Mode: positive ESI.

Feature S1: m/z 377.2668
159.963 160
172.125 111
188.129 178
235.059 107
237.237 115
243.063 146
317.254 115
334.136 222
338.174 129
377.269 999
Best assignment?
Ion formula probably C23H37O4+. This scan alone may not settle the call. Much of the strong signal is not assigned to this ion. tR 4.3 min.

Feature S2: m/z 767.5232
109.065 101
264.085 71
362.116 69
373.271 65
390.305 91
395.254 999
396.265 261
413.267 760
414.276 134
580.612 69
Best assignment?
Ion formula probably C48H72NaO6+. tR 4.9 min.
Assigned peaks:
109.065: C7H9O+
396.265: C26H36O3+•
414.276: C26H38O4+•

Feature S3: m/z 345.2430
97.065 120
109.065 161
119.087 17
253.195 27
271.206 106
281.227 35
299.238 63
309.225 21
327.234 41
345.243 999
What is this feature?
[M+H]+ of C22H32O3; a weak lead is Testosterone propionate, CCC(=O)OC1CCC2C3CCC4=CC(=O)CCC4(C)C3CCC12C or something close to it. Likely class: Steroids and steroid derivatives. This scan alone may not settle the call. tR 4.1 min.
Assigned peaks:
97.065: C6H9O+
109.065: C7H9O+
253.195: C19H25+
271.206: C19H27O+
281.227: C21H29+
345.243: precursor
Possible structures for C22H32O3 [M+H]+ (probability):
Testosterone propionate, CCC(=O)OC1CCC2C3CCC4=CC(=O)CCC4(C)C3CCC12C (0.32)
3-oxo-23,24-bisnor-4-cholenoate, CC(C(=O)O)C1CCC2C3CCC4=CC(=O)CCC4(C)C3CCC12C (0.08)
17beta-hydroxy-5alpha-androst-1-en-3-one propionate, CCC(=O)OC1CCC2C3CCC4CC(=O)C=CC4(C)C3CCC12C (0.06)
CC(=O)OC1C(C)CC2C3CCC4=CC(=O)CCC4(C)C3CCC21C (0.03)
something else (0.51)

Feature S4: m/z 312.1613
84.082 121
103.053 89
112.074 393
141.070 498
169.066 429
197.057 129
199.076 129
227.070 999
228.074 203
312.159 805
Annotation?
Ion formula C19H22NO3+; adduct and structure open. This scan alone may not settle the call. tR 4.3 min.
Assigned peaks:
103.053: C8H7+
141.070: C11H9+
227.070: C14H11O3+
312.159: precursor

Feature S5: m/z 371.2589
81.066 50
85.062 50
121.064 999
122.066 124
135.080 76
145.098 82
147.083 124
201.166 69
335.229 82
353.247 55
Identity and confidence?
Ion formula probably C24H35O3+. This scan alone may not settle the call. tR 4.5 min.
Assigned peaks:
121.064: C8H9O+
135.080: C9H11O+
353.247: C24H33O2+

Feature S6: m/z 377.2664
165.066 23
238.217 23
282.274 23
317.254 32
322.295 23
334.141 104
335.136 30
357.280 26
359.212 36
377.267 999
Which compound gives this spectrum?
Ion formula probably C23H37O4+. This scan alone may not settle the call. tR 4.3 min.

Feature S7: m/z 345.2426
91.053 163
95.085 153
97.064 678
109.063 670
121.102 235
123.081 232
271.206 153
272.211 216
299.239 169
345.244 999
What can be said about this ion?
Low-mass fragments fit 95.085 C7H11+, 91.053 C7H7+. Possible markers: 91.053 (benzyl or tropylium). tR 4.1 min.

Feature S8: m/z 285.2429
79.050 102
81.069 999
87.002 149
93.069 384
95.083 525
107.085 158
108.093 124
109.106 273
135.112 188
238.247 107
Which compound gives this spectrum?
C17H33O3+; most likely C17H32O3 as [M+H]+. No structure assigned. tR 4.0 min.
Assigned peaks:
81.069: C6H9+
93.069: C7H9+
107.085: C8H11+

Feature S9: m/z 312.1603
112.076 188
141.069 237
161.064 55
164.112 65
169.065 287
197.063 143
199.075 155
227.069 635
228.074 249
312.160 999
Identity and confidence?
[M+H]+ of C19H21NO3; best candidate, uncertain: Piperettine, O=C(C=CC=CC=Cc1ccc2c(c1)OCO2)N1CCCCC1. This scan alone may not settle the call. tR 4.3 min.
Assigned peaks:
112.076: C6H10NO+
141.069: C11H9+
169.065: C12H9O+
199.075: C13H11O2+
227.069: C14H11O3+
312.160: precursor
Possible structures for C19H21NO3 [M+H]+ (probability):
Piperettine, O=C(C=CC=CC=Cc1ccc2c(c1)OCO2)N1CCCCC1 (0.63)
something else (0.37)

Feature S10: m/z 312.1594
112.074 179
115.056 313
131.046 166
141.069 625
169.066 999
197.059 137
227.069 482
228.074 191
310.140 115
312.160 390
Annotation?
Ion formula probably C19H22NO3+. tR 4.3 min.

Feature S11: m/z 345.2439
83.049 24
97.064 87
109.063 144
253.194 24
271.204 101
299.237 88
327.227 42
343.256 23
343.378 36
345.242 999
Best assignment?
[M+H]+ of C22H32O3; best candidate, uncertain: 3-oxo-23,24-bisnor-4-cholenoate, CC(C(=O)O)C1CCC2C3CCC4=CC(=O)CCC4(C)C3CCC12C. Likely class: Steroids and steroid derivatives. tR 4.2 min.
Assigned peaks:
83.049: C5H7O+
97.064: C6H9O+
109.063: C7H9O+
253.194: C19H25+
271.204: C19H27O+
299.237: C21H31O+
345.242: precursor
Possible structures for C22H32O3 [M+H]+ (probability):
3-oxo-23,24-bisnor-4-cholenoate, CC(C(=O)O)C1CCC2C3CCC4=CC(=O)CCC4(C)C3CCC12C (0.52)
CC(O)(C=O)C1CCC2C3CCC4=CC(=O)CCC4(C)C3CCC21C (0.06)
Testosterone propionate, CCC(=O)OC1CCC2C3CC=C4CC(=O)CCC4(C)C3CCC12C (0.04)
something else (0.38)

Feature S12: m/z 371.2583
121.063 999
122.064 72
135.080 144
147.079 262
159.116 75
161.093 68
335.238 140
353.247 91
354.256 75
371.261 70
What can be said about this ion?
[M+H]+ of C24H34O3; best candidate, uncertain: 3-Oxochola-1,4-dien-24-oic Acid, CC(CCC(=O)O)C1CCC2C3CCC4=CC(=O)C=CC4(C)C3CCC12C. Likely class: Steroids and steroid derivatives. tR 4.6 min.
Assigned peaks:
121.063: C8H9O+
135.080: C9H11O+
147.079: C10H11O+
159.116: C12H15+
353.247: C24H33O2+
371.261: precursor
Possible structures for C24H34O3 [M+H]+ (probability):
3-Oxochola-1,4-dien-24-oic Acid, CC(CCC(=O)O)C1CCC2C3CCC4=CC(=O)C=CC4(C)C3CCC12C (0.59)
something else (0.41)

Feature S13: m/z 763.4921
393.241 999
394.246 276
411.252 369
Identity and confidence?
Ion formula probably C48H68NaO6+. Likely class: Steroids and steroid derivatives. tR 4.6 min.
Assigned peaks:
411.252: C26H35O4+

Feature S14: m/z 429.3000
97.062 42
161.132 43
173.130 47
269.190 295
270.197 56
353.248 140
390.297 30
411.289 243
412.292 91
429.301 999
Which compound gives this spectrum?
C27H41O4+; most likely C27H40O4 as [M+H]+. No structure assigned. tR 5.0 min.
Assigned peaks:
161.132: C12H17+
269.190: C19H25O+
353.248: C24H33O2+
411.289: C27H39O3+
429.301: precursor
Possible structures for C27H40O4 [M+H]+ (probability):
CC1C2C(CC3C4CC=C5CC(=O)CCC5(C)C4CCC32C)OC12CCC(C)(O)CO2 (0.05)
CC1C2C(CC3C4CCC5=CC(=O)CCC5(C)C4CCC32C)OC12CCC(C)(CO)O2 (in silico) (0.05)
something else (0.90)

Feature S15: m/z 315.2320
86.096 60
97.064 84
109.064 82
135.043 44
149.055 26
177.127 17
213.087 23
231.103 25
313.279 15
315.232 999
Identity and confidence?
Low-mass fragments fit 86.096 C5H12N+. Possible markers: 86.096 (leucine or isoleucine immonium). tR 4.4 min.

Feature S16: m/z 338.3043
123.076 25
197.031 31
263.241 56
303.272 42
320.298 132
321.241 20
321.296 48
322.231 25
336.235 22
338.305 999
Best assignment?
Ion formula probably C21H40NO2+. tR 4.7 min.

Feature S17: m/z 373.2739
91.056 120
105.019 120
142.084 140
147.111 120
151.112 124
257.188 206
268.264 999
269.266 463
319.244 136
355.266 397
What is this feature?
Ion formula probably C24H37O3+. Much of the strong signal is not assigned to this ion. tR 4.1 min.

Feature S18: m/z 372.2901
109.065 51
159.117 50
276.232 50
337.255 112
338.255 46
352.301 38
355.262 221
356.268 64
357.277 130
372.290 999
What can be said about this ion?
Ion formula C24H38NO2+; adduct and structure open. This scan alone may not settle the call. tR 4.2 min.

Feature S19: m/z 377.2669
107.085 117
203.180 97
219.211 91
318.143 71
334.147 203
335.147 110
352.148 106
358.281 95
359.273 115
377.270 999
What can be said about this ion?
Ion formula probably C23H37O4+. This scan alone may not settle the call. tR 4.3 min.

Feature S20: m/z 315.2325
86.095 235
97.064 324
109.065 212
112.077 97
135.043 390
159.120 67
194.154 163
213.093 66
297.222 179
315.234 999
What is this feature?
Mass differences fit H2O to 297.222. Low-mass fragments fit 86.095 C5H12N+. Possible markers: 86.095 (leucine or isoleucine immonium). tR 4.4 min.

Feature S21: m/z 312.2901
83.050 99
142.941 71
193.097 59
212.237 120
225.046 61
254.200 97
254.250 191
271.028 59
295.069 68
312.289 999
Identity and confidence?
Ion formula probably C19H38NO2+. tR 4.1 min.

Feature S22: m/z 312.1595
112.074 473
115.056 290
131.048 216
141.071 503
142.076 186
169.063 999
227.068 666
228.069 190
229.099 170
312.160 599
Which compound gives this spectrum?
[M+H]+ of C19H21NO3; best candidate, uncertain: Piperettine, O=C(C=CC=CC=Cc1ccc2c(c1)OCO2)N1CCCCC1. This scan alone may not settle the call. tR 4.3 min.
Assigned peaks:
112.074: C6H10NO+
131.048: C9H7O+
169.063: C12H9O+
227.068: C14H11O3+
229.099: C18H13+
312.160: precursor
Possible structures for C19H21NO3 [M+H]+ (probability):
Piperettine, O=C(C=CC=CC=Cc1ccc2c(c1)OCO2)N1CCCCC1 (0.63)
something else (0.37)

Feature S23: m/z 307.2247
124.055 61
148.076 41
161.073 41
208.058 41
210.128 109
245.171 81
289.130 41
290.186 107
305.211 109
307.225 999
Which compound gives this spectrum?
Ion formula C17H32NaO3+; adduct and structure open. This ion alone may not settle the call. tR 4.0 min.

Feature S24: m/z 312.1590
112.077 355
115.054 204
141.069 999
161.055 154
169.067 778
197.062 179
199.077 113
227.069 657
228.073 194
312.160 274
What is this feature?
Ion formula C19H22NO3+; adduct and structure open. This scan alone may not settle the call. tR 4.3 min.
Assigned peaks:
115.054: C9H7+
141.069: C11H9+
227.069: C14H11O3+
312.160: precursor

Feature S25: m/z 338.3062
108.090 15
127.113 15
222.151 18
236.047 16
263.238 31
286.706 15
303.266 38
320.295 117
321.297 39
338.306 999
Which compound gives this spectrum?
Ion formula C21H40NO2+; adduct and structure open. tR 4.7 min.

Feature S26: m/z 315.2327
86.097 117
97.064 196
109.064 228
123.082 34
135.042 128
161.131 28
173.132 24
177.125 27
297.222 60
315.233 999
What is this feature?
Mass differences fit H2O to 297.222. Low-mass fragments fit 173.132 C13H17+, 161.131 C12H17+, 86.097 C5H12N+. Possible markers: 86.097 (leucine or isoleucine immonium). tR 4.4 min.

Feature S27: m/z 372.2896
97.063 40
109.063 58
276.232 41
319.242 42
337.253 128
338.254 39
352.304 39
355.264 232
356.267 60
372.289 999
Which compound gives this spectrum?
Ion formula C24H38NO2+; adduct and structure open. This scan alone may not settle the call. tR 4.2 min.

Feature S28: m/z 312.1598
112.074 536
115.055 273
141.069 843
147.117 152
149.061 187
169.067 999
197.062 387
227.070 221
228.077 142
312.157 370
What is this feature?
C19H22NO3+; most likely C19H21NO3 as [M+H]+. No structure assigned. tR 4.3 min.

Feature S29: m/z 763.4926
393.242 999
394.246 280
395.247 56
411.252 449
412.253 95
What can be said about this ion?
Ion formula probably C48H68NaO6+. Likely class: Steroids and steroid derivatives. tR 4.5 min.
Assigned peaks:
393.242: C26H33O3+
411.252: C26H35O4+

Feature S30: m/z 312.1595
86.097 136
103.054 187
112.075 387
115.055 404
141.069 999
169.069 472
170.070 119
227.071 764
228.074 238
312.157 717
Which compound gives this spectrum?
Likely Piperettine, O=C(C=CC=CC=Cc1ccc2c(c1)OCO2)N1CCCCC1 (C19H21NO3, [M+H]+). tR 4.3 min.

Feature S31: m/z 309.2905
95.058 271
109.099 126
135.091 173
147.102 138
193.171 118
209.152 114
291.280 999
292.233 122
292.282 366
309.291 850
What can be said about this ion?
Ion formula probably C19H37N2O+. tR 4.6 min.

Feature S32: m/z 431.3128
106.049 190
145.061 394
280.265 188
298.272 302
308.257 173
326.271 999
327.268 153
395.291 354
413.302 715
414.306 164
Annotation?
Ion formula probably C27H43O4+. This scan alone may not settle the call. Much of the strong signal is not assigned to this ion. tR 4.8 min.

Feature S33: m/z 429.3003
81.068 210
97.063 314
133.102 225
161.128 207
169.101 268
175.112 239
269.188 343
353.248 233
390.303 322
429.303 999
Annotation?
Low-mass fragments fit 169.101 C13H13+. tR 5.0 min.

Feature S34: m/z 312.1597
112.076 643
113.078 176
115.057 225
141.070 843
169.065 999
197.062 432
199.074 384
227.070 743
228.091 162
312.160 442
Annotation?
Ion formula C19H22NO3+; adduct and structure open. This scan alone may not settle the call. tR 4.3 min.

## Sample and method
Species: Homo sapiens
Acquired on: maXis
Study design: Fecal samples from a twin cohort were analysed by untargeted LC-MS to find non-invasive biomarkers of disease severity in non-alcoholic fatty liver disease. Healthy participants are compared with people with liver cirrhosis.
Extract: methanol-water (1:1)
Clinical group: liver cirrhosis
Material: feces
Method: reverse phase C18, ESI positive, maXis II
Dataset: twin study
